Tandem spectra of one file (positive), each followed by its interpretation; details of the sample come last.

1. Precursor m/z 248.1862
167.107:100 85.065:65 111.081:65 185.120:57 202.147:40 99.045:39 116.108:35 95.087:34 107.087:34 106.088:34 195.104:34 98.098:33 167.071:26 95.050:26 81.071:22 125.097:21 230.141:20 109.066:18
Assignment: Ion formula probably C12H26NO4+. Retention 77 s.

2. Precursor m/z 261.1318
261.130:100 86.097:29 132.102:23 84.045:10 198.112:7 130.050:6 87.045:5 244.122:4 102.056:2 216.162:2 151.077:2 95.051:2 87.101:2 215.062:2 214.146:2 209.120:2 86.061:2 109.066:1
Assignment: Fragments with one fitting formula: 86.097 C5H12N+, 84.045 C4H6NO+. Retention 73 s.

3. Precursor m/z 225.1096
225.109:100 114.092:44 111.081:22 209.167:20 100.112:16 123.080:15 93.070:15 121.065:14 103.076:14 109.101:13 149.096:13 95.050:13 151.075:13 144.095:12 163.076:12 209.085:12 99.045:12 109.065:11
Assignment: Ion formula probably C10H18NaO4+. Retention 71 s.

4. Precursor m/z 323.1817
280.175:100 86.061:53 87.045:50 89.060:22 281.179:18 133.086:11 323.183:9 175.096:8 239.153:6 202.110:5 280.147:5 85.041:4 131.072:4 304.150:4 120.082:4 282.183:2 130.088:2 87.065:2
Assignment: Fragments with one fitting formula: 89.060 C4H9O2+, 87.045 C4H7O2+, 86.061 C4H8NO+. Candidate ion formulas, none certain: C13H27N2O7+ 0.34. Retention 80 s.

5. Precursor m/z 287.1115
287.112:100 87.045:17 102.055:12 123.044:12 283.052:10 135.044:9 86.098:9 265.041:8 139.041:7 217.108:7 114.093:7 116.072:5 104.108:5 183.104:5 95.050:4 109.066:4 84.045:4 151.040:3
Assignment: Fragments with one fitting formula: 123.044 C7H7O2+, 102.055 C4H8NO2+, 87.045 C4H7O2+. Retention 85 s.

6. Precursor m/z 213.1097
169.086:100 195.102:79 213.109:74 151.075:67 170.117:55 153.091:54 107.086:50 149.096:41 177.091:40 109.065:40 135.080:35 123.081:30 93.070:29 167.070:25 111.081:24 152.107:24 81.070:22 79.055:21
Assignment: Ion formula probably C9H18NaO4+. The call may need more than this one scan. Retention 81 s.

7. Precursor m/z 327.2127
103.039:100[C4H7O3+] 239.149:88[C10H23O6+ (loss of C3H8N2O)] 89.060:73[C4H9O2+] 133.086:61 88.040:34[C3H6NO2+] 87.045:24[C4H7O2+] 265.129:24 283.175:23[C12H27O7+ (loss of CH4N2)] 103.077:15 177.115:12 163.099:11[C10H13NO+•] 240.156:10 147.067:8 191.094:8 86.098:8 282.158:8 175.098:7[C8H15O4+] 131.071:6[C6H11O3+]
Assignment: C13H31N2O7+; most likely C13H27NO7 as [M+NH4]+. No structure assigned. Retention 77 s.

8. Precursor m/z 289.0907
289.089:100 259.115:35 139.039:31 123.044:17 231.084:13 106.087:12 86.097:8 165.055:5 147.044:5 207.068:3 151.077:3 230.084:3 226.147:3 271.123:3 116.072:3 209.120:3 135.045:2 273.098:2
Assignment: Fragments with one fitting formula: 106.087 C4H12NO2+, 86.097 C5H12N+. Retention 72 s.

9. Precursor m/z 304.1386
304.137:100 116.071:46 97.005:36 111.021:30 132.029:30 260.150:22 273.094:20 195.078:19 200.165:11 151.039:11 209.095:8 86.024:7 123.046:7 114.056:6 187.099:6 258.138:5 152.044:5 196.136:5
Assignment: Neutral losses: CO2 to 260.150. Fragments with one fitting formula: 116.071 C5H10NO2+, 86.024 C3H4NO2+. Retention 75 s.

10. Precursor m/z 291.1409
259.115:100[C10H20NaO6+ (loss of CH4O)] 139.039:49[C7H7O3+] 291.141:47[C11H24NaO7+ precursor] 106.087:29 123.044:26[C7H7O2+] 136.076:17 165.055:15 260.118:13 182.081:13 247.108:10 147.044:8 86.097:7 207.065:6 84.045:6 140.043:4 161.060:3 124.048:3 88.076:3
Assignment: Ion formula probably C11H24NaO7+. This ion alone may not settle the call. Retention 81 s.

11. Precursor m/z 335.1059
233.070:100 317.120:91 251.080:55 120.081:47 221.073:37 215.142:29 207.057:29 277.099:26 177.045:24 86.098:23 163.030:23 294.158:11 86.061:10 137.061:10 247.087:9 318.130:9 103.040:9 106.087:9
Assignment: Fragments with one fitting formula: 120.081 C8H10N+, 106.087 C4H12NO2+, 86.061 C4H8NO+. Retention 90 s.

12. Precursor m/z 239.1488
89.060:100[C4H9O2+] 133.086:43 195.125:22 221.084:17 103.076:16[C5H11O2+] 99.045:16[C5H7O2+] 181.085:15 112.087:14 95.050:14[C6H7O+] 151.076:13[C9H11O2+ (loss of CH12O4)] 179.071:12 123.081:12[C8H11O+] 163.075:12 239.152:11 114.093:10 109.066:10 193.089:10 194.946:9
Assignment: Ion formula probably C10H23O6+. Retention 84 s.
Ranked candidates for C10H22O6 [M+H]+: pentaethylene glycol, OCCOCCOCCOCCOCCO, p=43%; 1,2,5,6-tetramethoxyhexane-3,4-diol, COCC(OC)C(O)C(O)C(COC)OC, p=4%; 4-[2-[2-(2-hydroxyethoxy)ethoxy]ethoxy]butane-1,3-diol, OCCOCCOCCOCC(O)CCO, p=3%; something else, p=50%

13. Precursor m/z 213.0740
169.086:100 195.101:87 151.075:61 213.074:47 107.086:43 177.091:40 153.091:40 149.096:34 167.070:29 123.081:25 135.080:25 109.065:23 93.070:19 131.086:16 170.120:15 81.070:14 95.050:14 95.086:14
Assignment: Ion formula probably C8H14NaO5+. This ion alone may not settle the call. Retention 86 s.

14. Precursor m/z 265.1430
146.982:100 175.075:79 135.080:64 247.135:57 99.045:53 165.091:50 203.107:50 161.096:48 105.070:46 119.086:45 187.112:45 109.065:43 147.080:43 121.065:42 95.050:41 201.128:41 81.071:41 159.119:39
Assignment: Neutral losses: CH2O2 + H2O to 201.128, C6H10O4 to 119.086. Fragments with one fitting formula: 119.086 C9H11+, 109.065 C7H9O+, 105.070 C8H9+, 99.045 C5H7O2+, 95.050 C6H7O+, 81.071 C6H9+. Retention 89 s.

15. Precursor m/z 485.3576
485.358:100[C26H49N2O6+ precursor] 102.092:96[C5H12NO+] 184.170:35[C11H22NO+] 302.196:10[C15H28NO5+] 123.118:7 128.109:7 84.082:6 103.096:3 443.172:3 385.274:3 202.110:3 185.175:2 324.221:2 425.159:2 81.071:2 303.202:2 129.067:2 198.068:2
Assignment: Likely CC1(C)CC(OC(=O)CCC(=O)OC2CC(C)(C)N(CCO)C(C)(C)C2)CC(C)(C)N1CCO (C26H48N2O6, [M+H]+). Retention 69 s.
Ranked candidates for C26H48N2O6 [M+H]+: CC1(C)CC(OC(=O)CCC(=O)OC2CC(C)(C)N(CCO)C(C)(C)C2)CC(C)(C)N1CCO, p=71%; CCON1C(C)(C)CC(OC(=O)CCC(=O)OC2CC(C)(C)N(OCC)C(C)(C)C2)CC1(C)C, p=4%; something else, p=25%

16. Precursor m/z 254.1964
209.138:100[C9H21O5+ (loss of C2H7N)] 89.060:44[C4H9O2+] 103.076:40[C5H11O2+] 133.086:30 254.197:21[C11H28NO5+ precursor] 87.045:17[C4H7O2+] 239.149:15 210.145:9 99.045:9 147.103:9 103.040:8 194.090:8 81.071:7 95.087:7 151.098:7 93.071:7 109.066:7 177.114:6
Assignment: C11H28NO5+; most likely C11H24O5 as [M+NH4]+. No structure assigned. This scan alone may not settle the call. Retention 81 s.

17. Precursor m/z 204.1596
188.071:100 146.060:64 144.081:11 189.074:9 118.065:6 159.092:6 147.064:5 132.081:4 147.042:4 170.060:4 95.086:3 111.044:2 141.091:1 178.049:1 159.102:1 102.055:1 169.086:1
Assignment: Ion formula probably C10H22NO3+. The call may need more than this one scan. Much of the strong signal is not assigned to this ion. Retention 72 s.

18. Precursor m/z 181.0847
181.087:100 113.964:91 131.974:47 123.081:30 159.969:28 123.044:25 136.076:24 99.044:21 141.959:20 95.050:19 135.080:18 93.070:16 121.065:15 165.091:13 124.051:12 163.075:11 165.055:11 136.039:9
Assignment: Ion formula probably C10H13O3+. This scan alone may not settle the call. Retention 70 s.

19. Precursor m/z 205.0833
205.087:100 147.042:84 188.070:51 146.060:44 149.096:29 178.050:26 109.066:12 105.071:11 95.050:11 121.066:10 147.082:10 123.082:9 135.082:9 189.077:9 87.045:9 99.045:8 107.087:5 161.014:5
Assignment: Fragments with one fitting formula: 99.045 C5H7O2+. Retention 83 s.

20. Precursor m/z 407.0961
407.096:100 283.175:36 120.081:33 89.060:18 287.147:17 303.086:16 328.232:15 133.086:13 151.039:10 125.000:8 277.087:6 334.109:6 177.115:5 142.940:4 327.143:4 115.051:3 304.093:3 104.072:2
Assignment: Fragments with one fitting formula: 120.081 C8H10N+, 89.060 C4H9O2+. Retention 73 s.

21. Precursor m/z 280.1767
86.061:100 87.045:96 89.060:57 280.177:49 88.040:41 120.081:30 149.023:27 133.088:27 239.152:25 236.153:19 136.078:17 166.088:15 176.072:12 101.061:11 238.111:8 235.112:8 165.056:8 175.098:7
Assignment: Fragments with one fitting formula: 101.061 C5H9O2+, 89.060 C4H9O2+, 88.040 C3H6NO2+, 87.045 C4H7O2+, 86.061 C4H8NO+. Candidate ion formulas, none certain: C12H26NO6+ 0.15. Retention 77 s.

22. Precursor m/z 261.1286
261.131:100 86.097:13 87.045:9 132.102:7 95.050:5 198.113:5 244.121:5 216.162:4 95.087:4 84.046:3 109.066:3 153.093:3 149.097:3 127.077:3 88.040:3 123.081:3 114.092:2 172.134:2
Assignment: Fragments with one fitting formula: 172.134 C9H18NO2+, 123.081 C8H11O+, 114.092 C6H12NO+, 95.050 C6H7O+, 87.045 C4H7O2+, 86.097 C5H12N+. Retention 80 s.

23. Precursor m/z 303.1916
116.071:100[C5H10NO2+] 151.039:36[C8H7O3+] 132.029:26[C4H6NO4+] 97.005:18 102.092:17[C5H12NO+] 111.021:15 273.094:15 123.044:14[C7H7O2+] 114.055:14[C5H8NO2+] 195.078:12 172.060:10[C7H10NO4+] 115.087:10[C5H11N2O+] 139.039:10[C7H7O3+] 86.024:8[C3H4NO2+] 165.055:7[C9H9O3+] 189.087:7[C7H13N2O4+] 117.074:7 147.044:7[C9H7O2+]
Assignment: C14H27N2O5+; most likely C14H26N2O5 as [M+H]+. No structure assigned. This scan alone may not settle the call. Retention 70 s.
Ranked candidates for C14H26N2O5 [M+H]+: 9-[[(1S)-4-amino-1-carboxybutyl]amino]-9-oxononanoic acid, NCCCC(NC(=O)CCCCCCCC(=O)O)C(=O)O, p=23%; something else, p=77%

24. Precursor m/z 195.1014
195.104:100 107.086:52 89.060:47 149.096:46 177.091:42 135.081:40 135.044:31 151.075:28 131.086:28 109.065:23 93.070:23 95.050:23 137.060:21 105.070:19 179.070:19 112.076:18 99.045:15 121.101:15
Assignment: Neutral losses: H2O to 177.091, CH2O2 to 149.096, C2H4O2 to 135.081, CH2O2 + H2O to 131.086. Fragments with one fitting formula: 131.086 C10H11+, 121.101 C9H13+, 109.065 C7H9O+, 107.086 C8H11+, 105.070 C8H9+, 99.045 C5H7O2+, 95.050 C6H7O+, 93.070 C7H9+, 89.060 C4H9O2+. Retention 85 s.

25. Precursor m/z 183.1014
123.081:100[C8H11O+ (loss of C2H4O2)] 113.964:53 125.060:52[C7H9O2+ (loss of C3H6O)] 165.091:50[C10H13O2+ (loss of H2O)] 183.101:30[C10H15O3+ precursor] 99.044:30[C5H7O2+ (loss of C5H8O)] 131.974:29 137.096:26[C9H13O+ (loss of CH2O2)] 95.086:22[C7H11+ (loss of C3H4O3)] 93.070:21[C7H9+ (loss of C3H6O3)] 97.065:20[C6H9O+ (loss of C4H6O2)] 109.065:17[C7H9O+ (loss of C3H6O2)] 95.050:16[C6H7O+ (loss of C4H8O2)] 81.070:15[C6H9+] 147.080:13[C10H11O+ (loss of 2 H2O)] 155.106:13[C9H15O2+ (loss of CO)] 159.969:12 119.086:12[C9H11+ (loss of CH2O2 + H2O)]
Assignment: C10H15O3+; most likely C10H14O3 as [M+H]+. No structure assigned. Retention 82 s.

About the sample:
Source given for the study: environmental samples
Mass spectrometer: Q Exactive
Preparation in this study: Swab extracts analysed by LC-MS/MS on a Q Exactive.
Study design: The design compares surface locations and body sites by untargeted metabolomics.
Material: car surface swab
Project: MS Human habitat Group 3
Tags: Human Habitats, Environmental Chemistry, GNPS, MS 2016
